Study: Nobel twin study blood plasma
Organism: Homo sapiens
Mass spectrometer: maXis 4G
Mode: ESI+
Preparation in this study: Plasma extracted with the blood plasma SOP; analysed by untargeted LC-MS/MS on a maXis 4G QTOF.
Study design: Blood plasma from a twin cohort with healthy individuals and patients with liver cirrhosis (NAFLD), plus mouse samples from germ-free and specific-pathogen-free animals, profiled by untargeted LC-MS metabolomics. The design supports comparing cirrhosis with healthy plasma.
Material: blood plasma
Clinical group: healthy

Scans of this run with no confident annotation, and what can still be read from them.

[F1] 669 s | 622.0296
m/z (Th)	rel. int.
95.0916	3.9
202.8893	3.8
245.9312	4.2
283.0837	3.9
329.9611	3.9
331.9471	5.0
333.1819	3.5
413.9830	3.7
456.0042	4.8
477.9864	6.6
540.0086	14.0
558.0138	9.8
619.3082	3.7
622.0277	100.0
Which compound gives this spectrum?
Losses from the precursor: CH2O2 + H2O to 558.0138. No formula scored well. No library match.

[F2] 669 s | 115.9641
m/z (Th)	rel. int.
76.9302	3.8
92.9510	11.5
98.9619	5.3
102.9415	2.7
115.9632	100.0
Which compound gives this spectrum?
Reads as inorganic or metal-containing ion. A better scan would help confirm this. Estimated probability 0.78.

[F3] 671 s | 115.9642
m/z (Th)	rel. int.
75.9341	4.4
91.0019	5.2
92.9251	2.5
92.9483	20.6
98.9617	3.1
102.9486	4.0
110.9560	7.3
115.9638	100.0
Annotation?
Reads as inorganic or metal-containing ion. Estimated probability 0.80.

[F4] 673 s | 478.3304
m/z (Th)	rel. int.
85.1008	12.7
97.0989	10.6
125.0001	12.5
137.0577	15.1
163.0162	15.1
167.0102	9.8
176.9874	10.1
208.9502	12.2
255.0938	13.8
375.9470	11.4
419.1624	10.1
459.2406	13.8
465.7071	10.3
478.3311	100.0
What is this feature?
Tentative composition C24H49NO6P+. A better scan would help confirm this.

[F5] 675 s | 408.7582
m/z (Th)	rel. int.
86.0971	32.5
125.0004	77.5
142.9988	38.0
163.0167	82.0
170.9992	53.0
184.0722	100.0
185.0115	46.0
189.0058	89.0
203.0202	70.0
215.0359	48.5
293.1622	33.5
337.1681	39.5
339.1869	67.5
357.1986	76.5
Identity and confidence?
Fragments with one fitting formula: 86.0971 C5H12N+. No formula scored well. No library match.

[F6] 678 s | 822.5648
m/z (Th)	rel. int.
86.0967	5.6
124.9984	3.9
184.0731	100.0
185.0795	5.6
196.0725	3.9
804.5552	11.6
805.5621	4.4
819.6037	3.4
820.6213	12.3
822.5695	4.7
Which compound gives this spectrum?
Probably PC 38:6;O, C46H80NO9P, as [M+H]+. Estimated probability 0.86.
Annotated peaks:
- 86.0967 C5H12N+
- 184.0731 C5H15NO4P+
- 804.5552 C46H79NO8P+
- 822.5695 C46H81NO9P+ (precursor)

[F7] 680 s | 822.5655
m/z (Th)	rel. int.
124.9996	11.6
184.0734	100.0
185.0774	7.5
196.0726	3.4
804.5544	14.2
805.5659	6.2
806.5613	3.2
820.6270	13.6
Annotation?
Probably PC 38:6;O, C46H80NO9P, as [M+H]+. Estimated probability 0.86.
Annotated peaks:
- 124.9996 C2H6O4P+
- 184.0734 C5H15NO4P+
- 804.5544 C46H79NO8P+

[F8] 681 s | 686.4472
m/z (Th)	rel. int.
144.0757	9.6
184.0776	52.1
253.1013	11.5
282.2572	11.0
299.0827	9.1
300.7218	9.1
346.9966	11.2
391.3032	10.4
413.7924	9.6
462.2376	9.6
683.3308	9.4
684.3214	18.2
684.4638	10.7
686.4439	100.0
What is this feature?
Fragments with one fitting formula: 144.0757 C5H10N3O2+. No formula scored well. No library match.

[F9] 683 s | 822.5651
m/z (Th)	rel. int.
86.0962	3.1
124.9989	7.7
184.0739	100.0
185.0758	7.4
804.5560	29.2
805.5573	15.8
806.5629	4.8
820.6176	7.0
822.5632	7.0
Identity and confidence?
Probably PC 38:6;O, C46H80NO9P, as [M+H]+. Estimated probability 0.90.
Annotated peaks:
- 124.9989 C2H6O4P+
- 184.0739 C5H15NO4P+
- 804.5560 C46H79NO8P+
- 805.5573 C46H80NO8P+•
- 822.5632 C46H81NO9P+ (precursor)

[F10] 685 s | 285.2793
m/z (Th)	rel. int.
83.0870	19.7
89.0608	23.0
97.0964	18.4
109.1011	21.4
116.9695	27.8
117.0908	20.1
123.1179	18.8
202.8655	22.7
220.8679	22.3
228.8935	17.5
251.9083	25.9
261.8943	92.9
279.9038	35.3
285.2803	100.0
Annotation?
Tentative composition C18H37O2+. Some main peaks are unassigned, so the spectrum may be mixed.

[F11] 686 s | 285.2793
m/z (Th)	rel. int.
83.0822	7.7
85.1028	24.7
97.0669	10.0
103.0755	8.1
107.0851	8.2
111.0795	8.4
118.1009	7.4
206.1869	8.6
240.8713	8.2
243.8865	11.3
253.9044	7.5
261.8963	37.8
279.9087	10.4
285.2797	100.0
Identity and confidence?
Tentative composition C18H37O2+.

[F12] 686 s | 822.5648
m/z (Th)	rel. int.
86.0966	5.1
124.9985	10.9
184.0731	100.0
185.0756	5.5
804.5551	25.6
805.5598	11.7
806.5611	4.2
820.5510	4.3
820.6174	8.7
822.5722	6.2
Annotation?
Probably PC 38:6;O, C46H80NO9P, as [M+H]+. Estimated probability 0.89.
Annotated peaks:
- 86.0966 C5H12N+
- 184.0731 C5H15NO4P+
- 804.5551 C46H79NO8P+
- 822.5722 C46H81NO9P+ (precursor)

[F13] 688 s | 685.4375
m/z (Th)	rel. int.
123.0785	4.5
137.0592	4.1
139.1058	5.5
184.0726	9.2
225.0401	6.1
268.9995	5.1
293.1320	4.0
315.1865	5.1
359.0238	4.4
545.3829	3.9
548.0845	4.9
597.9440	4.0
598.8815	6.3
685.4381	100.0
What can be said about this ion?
No formula scored well. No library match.

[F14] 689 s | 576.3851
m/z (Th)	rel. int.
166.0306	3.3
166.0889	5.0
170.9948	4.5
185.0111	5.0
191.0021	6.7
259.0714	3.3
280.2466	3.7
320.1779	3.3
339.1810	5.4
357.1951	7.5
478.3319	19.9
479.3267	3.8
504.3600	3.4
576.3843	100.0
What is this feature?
No formula scored well. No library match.

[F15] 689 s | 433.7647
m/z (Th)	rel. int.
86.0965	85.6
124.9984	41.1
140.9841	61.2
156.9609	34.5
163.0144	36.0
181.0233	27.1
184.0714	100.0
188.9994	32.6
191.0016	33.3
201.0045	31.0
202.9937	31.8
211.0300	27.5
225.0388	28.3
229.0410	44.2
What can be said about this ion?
Fragments with one fitting formula: 86.0965 C5H12N+. No formula scored well. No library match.

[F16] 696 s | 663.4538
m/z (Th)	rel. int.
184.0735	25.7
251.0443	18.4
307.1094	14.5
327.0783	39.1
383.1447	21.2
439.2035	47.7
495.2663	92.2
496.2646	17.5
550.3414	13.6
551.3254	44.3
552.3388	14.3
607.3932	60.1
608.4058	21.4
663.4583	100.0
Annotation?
C42H64O4P+; most likely C42H63O4P as [M+H]+. No structure assigned. Estimated probability 0.82.
Annotated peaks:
- 439.2035 C26H32O4P+
- 495.2663 C30H40O4P+
- 551.3254 C34H48O4P+
- 552.3388 C34H49O4P+•
- 607.3932 C38H56O4P+
- 663.4583 C42H64O4P+ (precursor)
Ranked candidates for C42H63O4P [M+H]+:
- 23% Tris(2,4-di-tert-butylphenyl)phosphate, CC(C)(C)c1ccc(OP(=O)(Oc2ccc(C(C)(C)C)cc2C(C)(C)C)Oc2ccc(C(C)(C)C)cc2C(C)(C)C)c(C(C)(C)C)c1
- 3% tris(2,6-ditert-butylphenyl) phosphate, CC(C)(C)c1cccc(C(C)(C)C)c1OP(=O)(Oc1c(C(C)(C)C)cccc1C(C)(C)C)Oc1c(C(C)(C)C)cccc1C(C)(C)C
- 74% other

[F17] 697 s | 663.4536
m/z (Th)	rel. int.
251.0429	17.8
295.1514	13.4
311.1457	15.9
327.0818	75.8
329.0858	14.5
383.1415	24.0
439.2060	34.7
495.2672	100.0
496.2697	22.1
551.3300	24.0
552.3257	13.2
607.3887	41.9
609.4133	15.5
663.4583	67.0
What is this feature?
Likely Tris(2,4-di-tert-butylphenyl)phosphate, CC(C)(C)c1ccc(OP(=O)(Oc2ccc(C(C)(C)C)cc2C(C)(C)C)Oc2ccc(C(C)(C)C)cc2C(C)(C)C)c(C(C)(C)C)c1 or a close isomer (C42H63O4P, [M+H]+). Estimated probability 0.73.
Annotated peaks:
- 383.1415 C22H24O4P+
- 439.2060 C26H32O4P+
- 495.2672 C30H40O4P+
- 551.3300 C34H48O4P+
- 607.3887 C38H56O4P+
- 663.4583 C42H64O4P+ (precursor)
Ranked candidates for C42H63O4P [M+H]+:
- 48% Tris(2,4-di-tert-butylphenyl)phosphate, CC(C)(C)c1ccc(OP(=O)(Oc2ccc(C(C)(C)C)cc2C(C)(C)C)Oc2ccc(C(C)(C)C)cc2C(C)(C)C)c(C(C)(C)C)c1
- 3% tris(2,5-ditert-butylphenyl) phosphate, CC(C)(C)c1ccc(C(C)(C)C)c(OP(=O)(Oc2cc(C(C)(C)C)ccc2C(C)(C)C)Oc2cc(C(C)(C)C)ccc2C(C)(C)C)c1
- 3% tris(3,5-ditert-butylphenyl) phosphate, CC(C)(C)c1cc(OP(=O)(Oc2cc(C(C)(C)C)cc(C(C)(C)C)c2)Oc2cc(C(C)(C)C)cc(C(C)(C)C)c2)cc(C(C)(C)C)c1
- 46% other

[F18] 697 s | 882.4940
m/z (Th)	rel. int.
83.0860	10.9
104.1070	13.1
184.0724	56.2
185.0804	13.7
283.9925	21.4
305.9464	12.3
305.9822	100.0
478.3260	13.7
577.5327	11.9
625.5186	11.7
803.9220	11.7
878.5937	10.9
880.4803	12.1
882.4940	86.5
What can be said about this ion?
Fragments with one fitting formula: 104.1070 C5H14NO+, 83.0860 C6H11+. No formula scored well. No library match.

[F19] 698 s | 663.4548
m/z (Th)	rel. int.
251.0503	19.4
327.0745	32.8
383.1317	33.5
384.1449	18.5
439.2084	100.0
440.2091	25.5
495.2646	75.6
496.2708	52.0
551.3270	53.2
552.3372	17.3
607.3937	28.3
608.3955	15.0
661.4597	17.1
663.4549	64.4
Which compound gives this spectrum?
C42H64O4P+; most likely C42H63O4P as [M+H]+. No structure assigned.

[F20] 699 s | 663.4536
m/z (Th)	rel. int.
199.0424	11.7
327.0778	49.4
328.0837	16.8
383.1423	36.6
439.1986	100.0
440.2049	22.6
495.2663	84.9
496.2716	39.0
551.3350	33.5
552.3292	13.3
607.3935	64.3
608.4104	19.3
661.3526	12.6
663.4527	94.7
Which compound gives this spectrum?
Tentatively Tris(2,4-di-tert-butylphenyl)phosphate, CC(C)(C)c1ccc(OP(=O)(Oc2ccc(C(C)(C)C)cc2C(C)(C)C)Oc2ccc(C(C)(C)C)cc2C(C)(C)C)c(C(C)(C)C)c1 (C42H63O4P, [M+H]+). Estimated probability 0.54.
Annotated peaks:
- 327.0778 C18H16O4P+
- 383.1423 C22H24O4P+
- 495.2663 C30H40O4P+
- 607.3935 C38H56O4P+
- 663.4527 C42H64O4P+ (precursor)
Ranked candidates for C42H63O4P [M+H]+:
- 54% Tris(2,4-di-tert-butylphenyl)phosphate, CC(C)(C)c1ccc(OP(=O)(Oc2ccc(C(C)(C)C)cc2C(C)(C)C)Oc2ccc(C(C)(C)C)cc2C(C)(C)C)c(C(C)(C)C)c1
- 46% other

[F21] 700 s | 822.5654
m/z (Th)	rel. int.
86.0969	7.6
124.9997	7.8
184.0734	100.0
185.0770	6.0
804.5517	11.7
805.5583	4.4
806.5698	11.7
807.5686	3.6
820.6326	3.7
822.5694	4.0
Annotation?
Probably PC 38:6;O, C46H80NO9P, as [M+H]+. Estimated probability 0.89.
Annotated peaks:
- 86.0969 C5H12N+
- 124.9997 C2H6O4P+
- 184.0734 C5H15NO4P+
- 804.5517 C46H79NO8P+
- 822.5694 C46H81NO9P+ (precursor)

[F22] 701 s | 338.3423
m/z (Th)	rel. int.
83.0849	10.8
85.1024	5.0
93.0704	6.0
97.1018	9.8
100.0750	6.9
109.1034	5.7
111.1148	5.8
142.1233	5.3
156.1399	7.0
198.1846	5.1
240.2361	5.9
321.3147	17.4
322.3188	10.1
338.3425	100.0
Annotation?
A weak lead: FA 22:1 amide, C22H43NO, [M+H]+. A better scan would help confirm this. Estimated probability 0.56.
Annotated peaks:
- 83.0849 C6H11+
- 93.0704 C7H9+
- 97.1018 C7H13+
- 100.0750 C5H10NO+
- 142.1233 C8H16NO+
- 198.1846 C12H24NO+
- 321.3147 C22H41O+
- 338.3425 C22H44NO+ (precursor)

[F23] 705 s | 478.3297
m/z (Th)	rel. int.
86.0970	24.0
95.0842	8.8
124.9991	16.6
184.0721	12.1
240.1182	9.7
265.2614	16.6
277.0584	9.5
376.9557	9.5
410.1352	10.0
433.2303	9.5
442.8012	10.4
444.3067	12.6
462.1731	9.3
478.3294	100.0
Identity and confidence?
Tentative composition C24H49NO6P+.

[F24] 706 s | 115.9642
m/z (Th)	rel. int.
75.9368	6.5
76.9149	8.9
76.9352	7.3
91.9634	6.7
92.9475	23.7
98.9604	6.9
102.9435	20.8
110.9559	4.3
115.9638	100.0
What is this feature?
Reads as inorganic or metal-containing ion. Estimated probability 0.80.

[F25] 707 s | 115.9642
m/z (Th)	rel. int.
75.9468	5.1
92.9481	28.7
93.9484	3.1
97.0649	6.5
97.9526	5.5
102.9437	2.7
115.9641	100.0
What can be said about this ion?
Reads as inorganic or metal-containing ion. Estimated probability 0.80.

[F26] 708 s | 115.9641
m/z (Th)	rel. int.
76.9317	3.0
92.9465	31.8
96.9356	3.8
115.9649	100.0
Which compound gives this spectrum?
Reads as inorganic or metal-containing ion. A better scan would help confirm this. Estimated probability 0.78.

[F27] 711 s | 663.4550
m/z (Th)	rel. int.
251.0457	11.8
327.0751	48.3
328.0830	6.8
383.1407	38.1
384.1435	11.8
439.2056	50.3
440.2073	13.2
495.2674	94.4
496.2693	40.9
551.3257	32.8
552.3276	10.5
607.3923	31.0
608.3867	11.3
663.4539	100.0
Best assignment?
Likely Tris(2,4-di-tert-butylphenyl)phosphate, CC(C)(C)c1ccc(OP(=O)(Oc2ccc(C(C)(C)C)cc2C(C)(C)C)Oc2ccc(C(C)(C)C)cc2C(C)(C)C)c(C(C)(C)C)c1 or a close isomer (C42H63O4P, [M+H]+). Estimated probability 0.73.
Annotated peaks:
- 251.0457 C12H12O4P+
- 383.1407 C22H24O4P+
- 439.2056 C26H32O4P+
- 495.2674 C30H40O4P+
- 551.3257 C34H48O4P+
- 607.3923 C38H56O4P+
- 663.4539 C42H64O4P+ (precursor)
Ranked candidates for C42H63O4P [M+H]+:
- 43% Tris(2,4-di-tert-butylphenyl)phosphate, CC(C)(C)c1ccc(OP(=O)(Oc2ccc(C(C)(C)C)cc2C(C)(C)C)Oc2ccc(C(C)(C)C)cc2C(C)(C)C)c(C(C)(C)C)c1
- 57% other

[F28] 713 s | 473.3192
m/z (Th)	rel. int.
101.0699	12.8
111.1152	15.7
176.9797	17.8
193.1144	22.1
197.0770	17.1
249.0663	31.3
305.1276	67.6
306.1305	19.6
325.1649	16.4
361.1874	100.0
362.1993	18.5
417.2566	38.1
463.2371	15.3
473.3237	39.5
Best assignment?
Ion formula C29H46O3P+; adduct and structure open. A better scan would help confirm this. Some main peaks are unassigned, so the spectrum may be mixed.

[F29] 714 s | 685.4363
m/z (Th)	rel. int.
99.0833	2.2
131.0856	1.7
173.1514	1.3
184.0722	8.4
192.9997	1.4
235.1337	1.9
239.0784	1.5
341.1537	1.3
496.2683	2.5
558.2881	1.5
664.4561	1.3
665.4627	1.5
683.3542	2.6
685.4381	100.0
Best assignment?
Fragments with one fitting formula: 131.0856 C10H11+. No formula scored well. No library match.
